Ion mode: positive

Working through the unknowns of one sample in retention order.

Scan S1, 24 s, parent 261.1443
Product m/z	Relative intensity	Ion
70.0654	3
81.0336	3
84.0444	4	C4H6NO+
84.0809	9	C5H10N+
86.0965	100	C5H12N+
87.0999	6
97.0649	4	C6H9O+
98.0601	4
99.0441	4
100.0215	8
100.0757	7	C5H10NO+
101.0598	11	C5H9O2+
118.0863	14	C5H12NO2+
130.0501	9	C5H8NO3+
141.0913	4	C8H13O2+
146.0272	9
148.0606	27	C5H10NO4+
167.0706	4
199.1445	4
244.1183	4	C11H18NO5+ (loss of NH3)
245.0953	4
261.1443	13	precursor
Interpretation: [M+H]+ of C11H20N2O5; a weak lead is Leu-Glu, CC(C)CC(N)C(=O)NC(CCC(=O)O)C(=O)O or something close to it. Likely class: Carboxylic acids and derivatives.
Possible structures for C11H20N2O5 [M+H]+ (probability): 16% Isoleucylglutamate, CCC(C)C(N)C(=O)NC(CCC(=O)O)C(=O)O | 8% Leu-Glu, CC(C)CC(N)C(=O)NC(CCC(=O)O)C(=O)O | 76% not listed

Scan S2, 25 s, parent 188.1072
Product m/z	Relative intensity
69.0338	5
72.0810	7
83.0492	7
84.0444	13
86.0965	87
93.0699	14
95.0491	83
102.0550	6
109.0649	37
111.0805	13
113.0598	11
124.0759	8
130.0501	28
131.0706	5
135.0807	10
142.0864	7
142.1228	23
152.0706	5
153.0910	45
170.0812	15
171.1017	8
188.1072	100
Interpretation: Ion formula probably C12H14NO+. This spectrum alone may not be enough to confirm it.

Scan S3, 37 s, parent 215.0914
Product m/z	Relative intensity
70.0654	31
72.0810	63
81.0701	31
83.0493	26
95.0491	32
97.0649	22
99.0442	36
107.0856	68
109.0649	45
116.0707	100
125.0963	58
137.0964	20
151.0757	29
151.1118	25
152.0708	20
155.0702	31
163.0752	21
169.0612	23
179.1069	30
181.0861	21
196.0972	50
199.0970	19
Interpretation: Precursor loses C2H4O2 to 155.0702, CH2O2 + H2O to 151.0757, C5H8O4 to 83.0493. By mass alone: 169.0612 C7H9N2O3+, 155.0702 C8H11O3+, 152.0708 C8H10NO2+, 151.0757 C9H11O2+, 137.0964 C9H13O+, 125.0963 C8H13O+, 109.0649 C7H9O+, 107.0856 C8H11+, 99.0442 C5H7O2+, 97.0649 C6H9O+, 95.0491 C6H7O+, 83.0493 C5H7O+, 81.0701 C6H9+, 72.0810 C4H10N+, 70.0654 C4H8N+. Possible markers: 70.0654 (proline immonium). No confident formula. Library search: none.

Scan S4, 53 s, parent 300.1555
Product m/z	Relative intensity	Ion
70.0654	10	C4H8N+
72.0810	11	C4H10N+
86.0965	21	C5H12N+
87.0441	13	C4H7O2+
89.0598	12	C4H9O2+
99.0439	7	C5H7O2+
116.0706	15	C5H10NO2+
133.0863	11	C6H13O3+
139.0754	5	C8H11O2+
144.1022	5	C7H14NO2+
174.0775	5
185.1649	8	C10H21N2O+
194.0823	6	C10H12NO3+
220.1078	11	C11H14N3O2+ (loss of C2H8O3)
222.0761	8	C11H12NO4+ (loss of C2H10N2O)
264.1343	20	C13H18N3O3+ (loss of 2 H2O)
265.0899	5
276.8991	8
282.1122	6
282.1449	21	C13H20N3O4+ (loss of H2O)
284.0927	8
300.1555	100	precursor
Interpretation: C13H22N3O5+; most likely C13H21N3O5 as [M+H]+. No structure assigned. A better scan would help confirm this.

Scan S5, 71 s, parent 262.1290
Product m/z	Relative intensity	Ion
86.0965	15	C5H12N+
87.0441	15	C4H7O2+
100.0756	59	C5H10NO+
101.0600	7	C5H9O2+
109.0285	34	C6H5O2+
142.9386	10
151.0753	14	C9H11O2+
164.9205	100
164.9302	39
169.0859	9	C9H13O3+ (loss of C2H7NO3)
181.0854	10	C10H13O3+ (loss of CH7NO3)
183.1015	8	C10H15O3+ (loss of CH5NO3)
199.0969	12	C10H15O4+ (loss of CH5NO2)
201.1119	8	C10H17O4+ (loss of CH3NO2)
208.0970	47	C11H14NO3+ (loss of 3 H2O)
209.0816	7	C11H13O4+ (loss of 2 H2O + NH3)
209.1005	7
216.0323	8
226.1076	9	C11H16NO4+ (loss of 2 H2O)
244.1174	11	C11H18NO5+ (loss of H2O)
245.0916	11
262.1284	11	precursor
Interpretation: Ion formula probably C11H20NO6+. A better scan would help confirm this.

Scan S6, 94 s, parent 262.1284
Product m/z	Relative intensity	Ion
56.0499	38	C3H6N+
86.0965	10	C5H12N+
87.0441	10	C4H7O2+
100.0757	10	C5H10NO+
101.0599	16	C5H9O2+
104.0529	48
109.0650	8	C7H9O+
132.1022	9	C6H14NO2+
142.9387	11
142.9485	10
144.1021	27	C7H14NO2+
151.0754	11	C9H11O2+
156.1021	56	C8H14NO2+
164.9205	100
164.9303	35
167.1067	11	C10H15O2+ (loss of CH5NO4)
183.1013	9	C10H15O3+ (loss of CH5NO3)
184.0970	17	C9H14NO3+ (loss of C2H6O3)
202.1078	60	C9H16NO4+ (loss of C2H4O2)
209.1180	17
220.1177	42	C9H18NO5+ (loss of C2H2O)
262.1294	12	precursor
Interpretation: The ion is C11H20NO6+.

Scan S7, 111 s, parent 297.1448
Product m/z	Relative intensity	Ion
57.0703	9	C4H9+
68.9698	5
85.0648	5	C5H9O+
87.0441	14	C4H7O2+
91.8883	4
94.1056	4
95.0857	4	C7H11+
109.1278	4
137.0600	5	C8H9O2+
141.0662	29	C6H9N2O2+
173.9986	4
203.9812	4
279.1337	11	C14H19N2O4+ (loss of H2O)
281.1360	8
297.1446	100	precursor
Interpretation: The ion is C14H21N2O5+. A better scan would help confirm this.

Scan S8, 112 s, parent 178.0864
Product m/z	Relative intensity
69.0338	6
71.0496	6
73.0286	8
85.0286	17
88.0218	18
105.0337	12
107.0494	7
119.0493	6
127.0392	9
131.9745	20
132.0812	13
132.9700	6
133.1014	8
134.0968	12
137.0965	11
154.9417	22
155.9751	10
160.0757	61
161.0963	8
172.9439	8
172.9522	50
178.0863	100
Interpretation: Ion formula probably C10H12NO2+.

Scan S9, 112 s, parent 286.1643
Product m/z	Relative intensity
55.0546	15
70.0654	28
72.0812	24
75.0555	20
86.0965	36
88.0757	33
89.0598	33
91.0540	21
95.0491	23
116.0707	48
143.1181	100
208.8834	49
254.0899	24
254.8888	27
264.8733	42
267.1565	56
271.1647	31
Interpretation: Ion formula probably C14H24NO5+. This spectrum alone may not be enough to confirm it.

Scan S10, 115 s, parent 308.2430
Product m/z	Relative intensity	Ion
70.0654	15
84.0809	8
85.0648	28	C5H9O+
86.0964	16
95.0855	7	C7H11+
99.0441	23	C5H7O2+
99.0804	7	C6H11O+
109.1014	14	C8H13+
123.0806	24	C8H11O+
125.0964	26	C8H13O+
127.1115	8	C8H15O+
133.1011	7	C10H13+
135.0810	10	C9H11O+
143.0491	7
151.1118	25	C10H15O+
153.0912	16	C9H13O2+
191.1430	33	C13H19O+
209.1537	100	C13H21O2+ (loss of C2H13NO3)
210.1573	18
227.1640	48	C13H23O3+ (loss of C2H11NO2)
228.1683	7
251.9406	7
Interpretation: C15H34NO5+; most likely C15H30O5 as [M+NH4]+. No structure assigned.

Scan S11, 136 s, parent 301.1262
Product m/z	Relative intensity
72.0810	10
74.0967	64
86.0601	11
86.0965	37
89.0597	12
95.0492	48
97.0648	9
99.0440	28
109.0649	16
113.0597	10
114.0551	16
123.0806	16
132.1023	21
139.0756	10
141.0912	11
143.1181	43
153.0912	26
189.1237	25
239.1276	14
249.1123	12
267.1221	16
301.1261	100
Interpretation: By mass alone: 143.1181 C7H15N2O+, 141.0912 C8H13O2+, 139.0756 C8H11O2+, 132.1023 C6H14NO2+, 123.0806 C8H11O+, 114.0551 C5H8NO2+, 113.0597 C6H9O2+, 109.0649 C7H9O+, 99.0440 C5H7O2+, 97.0648 C6H9O+, 95.0492 C6H7O+, 89.0597 C4H9O2+, 86.0965 C5H12N+, 86.0601 C4H8NO+, 74.0967 C4H12N+, 72.0810 C4H10N+. Possible markers: 89.0597 (polyethylene glycol unit), 86.0965 (leucine or isoleucine immonium). No confident formula. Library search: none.

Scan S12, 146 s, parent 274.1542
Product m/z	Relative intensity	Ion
84.0808	6	C5H10N+
99.0441	8	C5H7O2+
100.0757	10	C5H10NO+
101.0597	9	C5H9O2+
111.0804	4	C7H11O+
112.0758	17	C6H10NO+
114.0551	5	C5H8NO2+
130.0654	19	C9H8N+
130.0865	8	C6H12NO2+
140.0709	17	C7H10NO2+
159.0917	6	C10H11N2+
160.0603	6
202.0869	7	C12H12NO2+ (loss of C3H8N2)
205.1226	6	C13H17O2+ (loss of C2H3N3)
215.0819	8	C12H11N2O2+ (loss of C3H9N)
221.1172	4
223.1328	10
241.1070	4
241.1434	12
257.0917	6
257.1282	6	C15H17N2O2+ (loss of NH3)
274.1549	100	precursor
Interpretation: Ion formula probably C15H20N3O2+.

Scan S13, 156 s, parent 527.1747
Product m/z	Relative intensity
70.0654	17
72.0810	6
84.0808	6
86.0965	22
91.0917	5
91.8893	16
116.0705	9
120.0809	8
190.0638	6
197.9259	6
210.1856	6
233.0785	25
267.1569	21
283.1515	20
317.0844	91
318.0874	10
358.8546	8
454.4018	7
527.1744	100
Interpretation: By mass alone: 120.0809 C8H10N+, 116.0705 C5H10NO2+, 86.0965 C5H12N+, 84.0808 C5H10N+, 72.0810 C4H10N+, 70.0654 C4H8N+. Possible markers: 86.0965 (leucine or isoleucine immonium), 70.0654 (proline immonium). No confident formula. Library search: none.

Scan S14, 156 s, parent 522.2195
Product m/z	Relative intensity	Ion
57.0340	30	C3H5O+
85.0285	4	C4H5O2+
97.0285	3
133.0498	2
211.0967	100	C11H15O4+
212.1000	11
Interpretation: C22H36NO13+; most likely C22H32O13 as [M+NH4]+. No structure assigned.

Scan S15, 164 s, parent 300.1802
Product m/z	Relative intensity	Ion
81.0700	31	C6H9+
95.0489	44	C6H7O+
95.0854	41	C7H11+
97.0648	33	C6H9O+
99.0441	100	C5H7O2+
101.0598	54	C5H9O2+
107.0856	38	C8H11+
109.0649	43	C7H9O+
109.1013	34	C8H13+
123.0806	33	C8H11O+
125.0963	33	C8H13O+
127.1120	52	C8H15O+
141.0911	31	C8H13O2+
151.0752	39	C9H11O2+
153.0659	36
155.1068	57	C9H15O2+
171.0764	61
183.1018	36	C10H15O3+
247.1330	39	C15H19O3+ (loss of 2 H2O + NH3)
249.1481	44
265.1431	47	C15H21O4+ (loss of H2O + NH3)
267.1586	66
Interpretation: Ion formula probably C15H26NO5+.
